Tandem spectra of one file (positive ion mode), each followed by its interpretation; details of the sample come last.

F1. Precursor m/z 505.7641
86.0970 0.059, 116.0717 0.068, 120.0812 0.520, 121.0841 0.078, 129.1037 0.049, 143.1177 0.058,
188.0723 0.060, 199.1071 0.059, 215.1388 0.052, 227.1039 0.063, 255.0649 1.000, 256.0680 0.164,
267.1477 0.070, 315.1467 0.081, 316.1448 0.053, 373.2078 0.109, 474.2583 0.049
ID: By mass alone: 143.1177 C7H15N2O+, 120.0812 C8H10N+. Possible markers: 120.0812 (phenylalanine immonium). No formula scored well. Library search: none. RT 202 s.

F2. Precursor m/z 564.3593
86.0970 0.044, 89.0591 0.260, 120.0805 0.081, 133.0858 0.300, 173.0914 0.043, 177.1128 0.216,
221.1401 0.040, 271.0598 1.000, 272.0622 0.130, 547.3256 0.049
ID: Ion formula C24H54NO13+; adduct and structure open. RT 199 s.

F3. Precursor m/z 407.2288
115.0521 0.063, 120.0805 1.000 (C8H10N+), 121.0826 0.084, 132.0808 0.127 (C9H10N+), 132.1028 0.052, 143.1198 0.072,
158.0829 0.089, 159.0914 0.136 (C10H11N2+), 160.0436 0.132, 174.0578 0.053, 187.0887 0.109, 189.1219 0.082,
191.1169 0.259 (C11H15N2O+), 192.1203 0.056, 215.0421 0.055, 219.1148 0.060, 246.1229 0.092 (C13H16N3O2+), 346.1806 0.049
ID: C20H31N4O5+; most likely C20H30N4O5 as [M+H]+. No structure assigned. Likely class: Polypeptides. This scan alone may not settle the call. Estimated probability 0.85. RT 201 s.
Structure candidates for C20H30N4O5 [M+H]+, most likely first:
- 8% CCC(C)C(NC(=O)CNC(=O)C(Cc1ccccc1)NC(=O)C(C)N)C(=O)O (in silico)
- 3% CC(C)CC(NC(=O)CNC(=O)C(Cc1ccccc1)NC(=O)C(C)N)C(=O)O (in silico)
- 89% other

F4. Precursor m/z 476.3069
86.0965 0.218, 89.0595 0.701 (C4H9O2+), 133.0857 1.000 (C6H13O3+), 143.1171 0.115, 171.1114 0.182, 173.1283 0.344,
177.1128 0.352 (C8H17O4+), 187.1440 0.210, 188.0713 0.126 (C11H10NO2+), 197.1292 0.096, 201.1241 0.171, 205.0962 0.174,
221.1376 0.081 (C10H21O5+), 254.1482 0.211, 255.1492 0.091, 272.1589 0.095, 276.1328 0.097, 459.2809 0.099 (C20H43O11+ loss of NH3)
ID: Tentative composition C20H46NO11+. This scan alone may not settle the call. Estimated probability 0.75. RT 186 s.

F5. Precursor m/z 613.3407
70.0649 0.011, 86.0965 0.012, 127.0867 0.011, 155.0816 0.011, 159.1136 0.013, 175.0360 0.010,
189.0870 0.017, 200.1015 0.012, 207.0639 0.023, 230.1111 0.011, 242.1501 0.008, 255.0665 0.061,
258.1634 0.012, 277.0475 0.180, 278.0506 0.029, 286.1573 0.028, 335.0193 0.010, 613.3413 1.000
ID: Tentatively HO-PEG13-OH, OCCOCCOCCOCCOCCOCCOCCOCCOCCOCCOCCOCCOCCO (C26H54O14, [M+Na]+). Likely class: Organooxygen compounds. Another ion of the same compound would help confirm this. Estimated probability 0.62. RT 204 s.

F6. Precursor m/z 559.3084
70.0643 0.129 (C4H8N+), 86.0976 0.162, 116.0702 0.144 (C5H10NO2+), 129.1030 0.176 (C6H13N2O+), 200.1366 0.512, 209.0931 0.288,
213.1230 1.000 (C10H17N2O3+), 214.1273 0.207, 214.1568 0.162, 215.1367 0.184, 227.1022 0.312 (C10H15N2O4+), 228.1351 0.214,
243.1361 0.132, 263.1381 0.247 (C14H19N2O3+), 300.1544 0.211 (C13H22N3O5+), 315.0255 0.592, 316.0280 0.125, 477.0774 0.134
ID: C24H43N6O9+; most likely C24H42N6O9 as [M+H]+. No structure assigned. This scan alone may not settle the call. Estimated probability 0.84. RT 183 s.

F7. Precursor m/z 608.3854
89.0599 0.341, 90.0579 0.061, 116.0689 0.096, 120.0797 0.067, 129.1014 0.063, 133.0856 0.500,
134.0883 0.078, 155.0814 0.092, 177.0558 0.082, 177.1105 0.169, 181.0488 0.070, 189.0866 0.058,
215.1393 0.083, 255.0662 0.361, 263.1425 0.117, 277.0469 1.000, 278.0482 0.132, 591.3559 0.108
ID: Tentative composition C26H58NO14+. RT 204 s.

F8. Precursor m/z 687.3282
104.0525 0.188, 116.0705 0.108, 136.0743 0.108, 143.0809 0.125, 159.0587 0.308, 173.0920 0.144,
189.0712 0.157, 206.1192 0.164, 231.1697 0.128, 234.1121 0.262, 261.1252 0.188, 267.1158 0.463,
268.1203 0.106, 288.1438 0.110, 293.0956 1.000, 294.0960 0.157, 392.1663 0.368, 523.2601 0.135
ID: By mass alone: 173.0920 C7H13N2O3+, 143.0809 C6H11N2O2+, 116.0705 C5H10NO2+. No formula scored well. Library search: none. RT 194 s.

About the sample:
Source: Acinonyx jubatus
Acquired on: maXis
Treatment: beef-only diet
Method: C18 UHPLC, maXis Q-TOF, positive mode
Extract: 50% methanol
Material: feces
Data set: SEED - Cheetah diet / livers necrosis study - Ion Identity Networking
